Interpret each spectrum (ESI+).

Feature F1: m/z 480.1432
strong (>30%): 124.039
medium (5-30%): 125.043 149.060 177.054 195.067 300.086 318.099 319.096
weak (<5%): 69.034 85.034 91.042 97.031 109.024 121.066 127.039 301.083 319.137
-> C22H26NO11+; most likely C22H25NO11 as [M+H]+. No structure assigned. (p = 0.88). Retention time: 5.2 min.
Assigned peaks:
- 124.039: C6H6NO2+
- 127.039: C6H7O3+
- 149.060: C9H9O2+
- 177.054: C10H9O3+
- 195.067: C10H11O4+
- 300.086: C16H14NO5+
- 301.083: C20H13O3+
- 318.099: C16H16NO6+
- 319.096: C20H15O4+

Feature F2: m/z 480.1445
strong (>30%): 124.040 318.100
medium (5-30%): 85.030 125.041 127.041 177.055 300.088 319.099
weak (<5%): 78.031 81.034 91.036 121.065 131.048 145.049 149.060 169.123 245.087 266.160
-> C22H26NO11+; most likely C22H25NO11 as [M+H]+. No structure assigned. (p = 0.88). Retention time: 5.2 min.
Assigned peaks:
- 81.034: C5H5O+
- 85.030: C4H5O2+
- 124.040: C6H6NO2+
- 149.060: C9H9O2+
- 177.055: C10H9O3+
- 300.088: C16H14NO5+
- 318.100: C16H16NO6+

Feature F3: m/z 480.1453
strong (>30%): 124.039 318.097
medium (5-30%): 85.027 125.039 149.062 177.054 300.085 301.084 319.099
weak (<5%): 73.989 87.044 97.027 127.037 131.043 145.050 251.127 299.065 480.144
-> C22H26NO11+; most likely C22H25NO11 as [M+H]+. No structure assigned. This scan alone may not settle the call. (p = 0.82). Retention time: 5.2 min.
Assigned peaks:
- 85.027: C4H5O2+
- 124.039: C6H6NO2+
- 177.054: C10H9O3+
- 300.085: C16H14NO5+
- 301.084: C20H13O3+
- 318.097: C16H16NO6+
- 480.144: precursor

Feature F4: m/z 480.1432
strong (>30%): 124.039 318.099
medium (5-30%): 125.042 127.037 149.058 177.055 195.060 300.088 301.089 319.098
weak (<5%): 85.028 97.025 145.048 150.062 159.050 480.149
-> C22H26NO11+; most likely C22H25NO11 as [M+H]+. No structure assigned. This scan alone may not settle the call. (p = 0.81). Retention time: 5.3 min.
Assigned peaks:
- 85.028: C4H5O2+
- 124.039: C6H6NO2+
- 177.055: C10H9O3+
- 300.088: C16H14NO5+
- 318.099: C16H16NO6+
- 480.149: precursor

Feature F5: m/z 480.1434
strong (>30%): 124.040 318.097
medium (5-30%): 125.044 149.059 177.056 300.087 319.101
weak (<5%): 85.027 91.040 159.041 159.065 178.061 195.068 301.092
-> C22H26NO11+; most likely C22H25NO11 as [M+H]+. No structure assigned. (p = 0.88). Retention time: 5.3 min.
Assigned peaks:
- 124.040: C6H6NO2+
- 149.059: C9H9O2+
- 300.087: C16H14NO5+
- 318.097: C16H16NO6+

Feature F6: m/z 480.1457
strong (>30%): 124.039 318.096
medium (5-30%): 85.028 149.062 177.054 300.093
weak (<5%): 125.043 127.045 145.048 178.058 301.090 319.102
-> C22H26NO11+; most likely C22H25NO11 as [M+H]+. No structure assigned. (p = 0.88). Retention time: 5.3 min.
Assigned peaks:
- 85.028: C4H5O2+
- 124.039: C6H6NO2+
- 177.054: C10H9O3+
- 300.093: C9H18NO10+
- 318.096: C16H16NO6+

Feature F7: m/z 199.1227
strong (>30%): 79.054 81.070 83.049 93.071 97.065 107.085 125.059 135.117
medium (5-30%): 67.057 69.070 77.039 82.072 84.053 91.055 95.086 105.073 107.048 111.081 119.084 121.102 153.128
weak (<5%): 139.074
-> Best ion formula, uncertain: C13H15N2+. The call may need more than this one scan. (p = 0.52). Retention time: 9.0 min.
Assigned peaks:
- 69.070: C5H9+
- 77.039: C6H5+
- 79.054: C6H7+
- 81.070: C6H9+
- 91.055: C7H7+
- 93.071: C7H9+
- 95.086: C7H11+
- 107.085: C8H11+ (C5H4N2 lost)
- 119.084: C9H11+ (C4H4N2 lost)

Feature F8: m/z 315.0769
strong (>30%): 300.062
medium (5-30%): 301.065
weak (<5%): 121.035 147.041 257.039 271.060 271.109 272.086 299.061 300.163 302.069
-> Reads as metal adduct ion. (p = 0.62). Retention time: 12.5 min.

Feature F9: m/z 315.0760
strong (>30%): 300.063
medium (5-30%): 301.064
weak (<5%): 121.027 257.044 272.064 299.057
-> Reads as metal adduct ion. (p = 0.62). Retention time: 12.5 min.

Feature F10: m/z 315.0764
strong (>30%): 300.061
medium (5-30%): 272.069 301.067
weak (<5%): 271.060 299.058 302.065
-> Reads as metal adduct ion. (p = 0.62). Retention time: 12.5 min.

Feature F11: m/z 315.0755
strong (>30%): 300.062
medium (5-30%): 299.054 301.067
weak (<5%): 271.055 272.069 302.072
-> Reads as metal adduct ion. (p = 0.62). Retention time: 12.5 min.

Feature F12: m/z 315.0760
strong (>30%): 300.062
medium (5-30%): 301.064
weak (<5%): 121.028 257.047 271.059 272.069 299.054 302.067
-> Reads as metal adduct ion. (p = 0.62). Retention time: 12.5 min.

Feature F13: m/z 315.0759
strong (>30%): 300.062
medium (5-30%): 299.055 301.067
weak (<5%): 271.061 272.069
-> Reads as metal adduct ion. (p = 0.62). Retention time: 12.5 min.

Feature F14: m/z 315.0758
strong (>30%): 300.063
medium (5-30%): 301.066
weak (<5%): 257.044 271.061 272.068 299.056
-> Reads as metal adduct ion. (p = 0.62). Retention time: 12.5 min.

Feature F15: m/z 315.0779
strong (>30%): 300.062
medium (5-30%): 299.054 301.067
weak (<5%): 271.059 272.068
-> Reads as metal adduct ion. (p = 0.62). Retention time: 12.5 min.

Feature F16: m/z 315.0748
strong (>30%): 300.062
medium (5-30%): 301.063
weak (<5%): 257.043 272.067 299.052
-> Reads as metal adduct ion. (p = 0.62). Retention time: 12.6 min.

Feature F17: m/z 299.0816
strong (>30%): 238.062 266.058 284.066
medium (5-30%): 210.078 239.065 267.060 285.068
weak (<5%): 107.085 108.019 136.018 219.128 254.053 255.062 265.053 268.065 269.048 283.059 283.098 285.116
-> Reads as metal adduct ion. (p = 0.77). Retention time: 13.3 min.

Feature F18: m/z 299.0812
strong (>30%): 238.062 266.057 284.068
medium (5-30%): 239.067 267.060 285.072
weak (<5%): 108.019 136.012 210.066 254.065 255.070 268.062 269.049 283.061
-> Reads as metal adduct ion. (p = 0.77). Retention time: 13.3 min.

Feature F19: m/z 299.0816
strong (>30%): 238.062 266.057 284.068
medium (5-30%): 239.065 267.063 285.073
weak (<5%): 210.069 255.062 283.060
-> Reads as metal adduct ion. (p = 0.77). Retention time: 13.4 min.

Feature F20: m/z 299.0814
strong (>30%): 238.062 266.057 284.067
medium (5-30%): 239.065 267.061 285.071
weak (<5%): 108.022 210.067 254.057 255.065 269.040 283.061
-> Reads as metal adduct ion. (p = 0.77). Retention time: 13.4 min.

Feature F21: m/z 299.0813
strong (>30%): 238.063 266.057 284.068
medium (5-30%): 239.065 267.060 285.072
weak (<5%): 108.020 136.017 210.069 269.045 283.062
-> Reads as metal adduct ion. (p = 0.77). Retention time: 13.4 min.

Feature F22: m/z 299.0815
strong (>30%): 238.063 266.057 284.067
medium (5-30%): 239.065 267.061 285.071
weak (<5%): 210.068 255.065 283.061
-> Reads as metal adduct ion. (p = 0.77). Retention time: 13.4 min.

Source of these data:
Organism: Eremophila tietkensii
Mass spectrometer: micrOTOF-Q II
Material: leaf extract
Setting: eremean
Phylogenetic clade: h11
Study: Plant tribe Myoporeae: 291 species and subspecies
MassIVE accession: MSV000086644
